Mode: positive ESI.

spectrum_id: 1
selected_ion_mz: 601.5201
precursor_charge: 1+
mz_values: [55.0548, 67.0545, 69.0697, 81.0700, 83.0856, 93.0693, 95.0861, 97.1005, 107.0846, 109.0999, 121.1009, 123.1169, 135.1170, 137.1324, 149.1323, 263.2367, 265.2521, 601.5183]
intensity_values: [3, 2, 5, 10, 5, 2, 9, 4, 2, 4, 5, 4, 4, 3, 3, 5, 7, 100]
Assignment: Ion C39H69O4+, likely [M+H-H2O]+ of C39H70O5; structure open. Class: Glycerolipids.
Annotated peaks: m/z 55.0548 C4H7+; m/z 67.0545 C5H7+; m/z 69.0697 C5H9+; m/z 81.0700 C6H9+; m/z 83.0856 C6H11+; m/z 93.0693 C7H9+; m/z 95.0861 C7H11+; m/z 97.1005 C7H13+; m/z 107.0846 C8H11+; m/z 121.1009 C9H13+; m/z 123.1169 C9H15+; m/z 135.1170 C10H15+; m/z 137.1324 C10H17+; m/z 149.1323 C11H17+; m/z 263.2367 C18H31O+; m/z 265.2521 C18H33O+; m/z 601.5183 precursor

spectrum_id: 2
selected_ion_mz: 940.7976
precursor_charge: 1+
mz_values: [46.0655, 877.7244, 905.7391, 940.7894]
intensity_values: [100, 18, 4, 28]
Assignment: Ion formula probably C59H106NO7+. The call may need more than this one scan.
Annotated peaks: m/z 877.7244 C57H97O6+ (C2H9NO lost); m/z 940.7894 precursor

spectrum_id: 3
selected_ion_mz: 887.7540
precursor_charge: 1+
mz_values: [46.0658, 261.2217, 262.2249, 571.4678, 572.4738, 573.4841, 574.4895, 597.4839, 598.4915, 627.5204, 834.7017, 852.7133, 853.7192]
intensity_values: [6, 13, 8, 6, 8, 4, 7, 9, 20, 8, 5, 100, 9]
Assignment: The ion is C55H100NO7+. What was isolated is the M+1 isotope of that ion.

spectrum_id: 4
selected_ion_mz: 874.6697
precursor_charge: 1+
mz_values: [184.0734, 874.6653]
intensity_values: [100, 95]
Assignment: Ion C52H93NO7P+, likely [M+H]+ of C52H92NO7P; structure open. Class: Glycerophospholipids.
Annotated peaks: m/z 184.0734 C5H15NO4P+; m/z 874.6653 precursor

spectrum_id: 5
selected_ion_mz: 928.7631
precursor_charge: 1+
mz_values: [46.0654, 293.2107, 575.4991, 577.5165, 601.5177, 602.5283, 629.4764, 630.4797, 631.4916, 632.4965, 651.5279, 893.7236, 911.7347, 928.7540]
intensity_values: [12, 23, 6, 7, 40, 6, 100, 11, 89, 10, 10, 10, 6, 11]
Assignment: Ion C57H102NO8+, likely [M+NH4]+ of C57H98O8; structure open. Class: Glycerolipids.
Annotated peaks: m/z 293.2107 C18H29O3+; m/z 577.5165 C37H69O4+; m/z 601.5177 C39H69O4+; m/z 629.4764 C39H65O6+; m/z 631.4916 C39H67O6+; m/z 893.7236 C57H97O7+ (H2O + NH3 lost); m/z 911.7347 C57H99O8+ (NH3 lost); m/z 928.7540 precursor

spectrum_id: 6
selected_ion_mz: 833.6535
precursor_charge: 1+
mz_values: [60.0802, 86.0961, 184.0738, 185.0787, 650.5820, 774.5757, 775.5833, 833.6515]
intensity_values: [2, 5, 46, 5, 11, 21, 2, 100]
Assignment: Ion formula probably C47H91N2NaO6P+.
Annotated peaks: m/z 60.0802 C3H10N+; m/z 86.0961 C5H12N+; m/z 774.5757 C44H82NNaO6P+ (C3H9N lost); m/z 833.6515 precursor

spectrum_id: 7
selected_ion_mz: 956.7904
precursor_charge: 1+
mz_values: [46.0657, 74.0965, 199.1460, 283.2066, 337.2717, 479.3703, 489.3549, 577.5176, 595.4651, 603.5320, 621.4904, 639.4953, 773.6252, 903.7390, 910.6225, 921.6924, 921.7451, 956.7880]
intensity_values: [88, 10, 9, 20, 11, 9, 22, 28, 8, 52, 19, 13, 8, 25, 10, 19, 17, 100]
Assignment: Fragments with one fitting formula: 74.0965 C4H12N+.

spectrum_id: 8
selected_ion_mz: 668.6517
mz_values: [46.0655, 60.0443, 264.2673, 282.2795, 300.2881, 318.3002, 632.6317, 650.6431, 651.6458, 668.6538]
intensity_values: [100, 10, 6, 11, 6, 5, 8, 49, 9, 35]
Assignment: Fragments with one fitting formula: 60.0443 C2H6NO+, 46.0655 C2H8N+.

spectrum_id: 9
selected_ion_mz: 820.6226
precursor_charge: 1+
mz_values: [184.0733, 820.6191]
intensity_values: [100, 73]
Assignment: Ion C48H87NO7P+, likely [M+H]+ of C48H86NO7P; structure open. Class: Glycerophospholipids.
Annotated peaks: m/z 184.0733 C5H15NO4P+; m/z 820.6191 precursor

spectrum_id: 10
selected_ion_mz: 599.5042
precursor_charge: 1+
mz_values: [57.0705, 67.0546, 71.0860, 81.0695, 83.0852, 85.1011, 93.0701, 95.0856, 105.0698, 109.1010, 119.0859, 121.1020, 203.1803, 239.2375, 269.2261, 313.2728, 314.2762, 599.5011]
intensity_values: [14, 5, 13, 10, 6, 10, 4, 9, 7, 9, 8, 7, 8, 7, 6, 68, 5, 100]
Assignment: Ion formula probably C39H67O4+. Class: Glycerolipids.
Annotated peaks: m/z 57.0705 C4H9+; m/z 67.0546 C5H7+; m/z 71.0860 C5H11+; m/z 81.0695 C6H9+; m/z 83.0852 C6H11+; m/z 85.1011 C6H13+; m/z 93.0701 C7H9+; m/z 95.0856 C7H11+; m/z 105.0698 C8H9+; m/z 109.1010 C8H13+; m/z 119.0859 C9H11+; m/z 121.1020 C9H13+; m/z 239.2375 C16H31O+; m/z 269.2261 C20H29+; m/z 313.2728 C19H37O3+; m/z 599.5011 precursor

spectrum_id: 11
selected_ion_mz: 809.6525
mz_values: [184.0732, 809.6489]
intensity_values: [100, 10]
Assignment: Ion C47H90N2O6P+, likely [M+H]+ of C47H89N2O6P; structure open.
Annotated peaks: m/z 184.0732 C5H15NO4P+; m/z 809.6489 precursor

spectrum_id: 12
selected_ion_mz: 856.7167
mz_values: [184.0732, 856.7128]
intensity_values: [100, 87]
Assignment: Ion C50H99NO7P+, likely [M+H]+ of C50H98NO7P; structure open. Class: Glycerophospholipids.
Annotated peaks: m/z 184.0732 C5H15NO4P+; m/z 856.7128 precursor

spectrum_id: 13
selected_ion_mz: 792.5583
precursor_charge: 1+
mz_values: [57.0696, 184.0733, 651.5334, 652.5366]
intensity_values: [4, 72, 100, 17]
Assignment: Ion formula probably C45H79NO8P+. Class: Glycerophospholipids.
Annotated peaks: m/z 57.0696 C4H9+; m/z 184.0733 C5H15NO4P+; m/z 651.5334 C43H71O4+

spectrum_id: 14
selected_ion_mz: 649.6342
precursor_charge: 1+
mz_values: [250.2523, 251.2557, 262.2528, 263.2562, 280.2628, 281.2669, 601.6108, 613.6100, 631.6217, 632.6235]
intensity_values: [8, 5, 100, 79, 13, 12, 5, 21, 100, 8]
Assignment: Mass differences fit H2O to 631.6217, 2 H2O to 613.6100.

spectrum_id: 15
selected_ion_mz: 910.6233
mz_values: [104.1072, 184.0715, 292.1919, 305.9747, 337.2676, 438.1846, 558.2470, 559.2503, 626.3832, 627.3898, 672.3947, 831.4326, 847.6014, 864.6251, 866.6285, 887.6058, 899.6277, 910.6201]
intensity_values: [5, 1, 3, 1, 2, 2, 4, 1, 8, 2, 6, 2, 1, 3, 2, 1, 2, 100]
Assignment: Mass differences fit CO2 to 866.6285. Fragments with one fitting formula: 104.1072 C5H14NO+. Possible markers: 104.1072 (choline).

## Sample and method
Sample origin: Homo sapiens
Instrument: 6545 Q-TOF LC/MS
Study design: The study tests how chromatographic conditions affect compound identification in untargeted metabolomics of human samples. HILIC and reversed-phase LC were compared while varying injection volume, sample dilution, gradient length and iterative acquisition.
Run details: dose: 25 uL injection
Project: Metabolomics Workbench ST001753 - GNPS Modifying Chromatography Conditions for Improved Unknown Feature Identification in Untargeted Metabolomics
Keywords: GNPS
Accession: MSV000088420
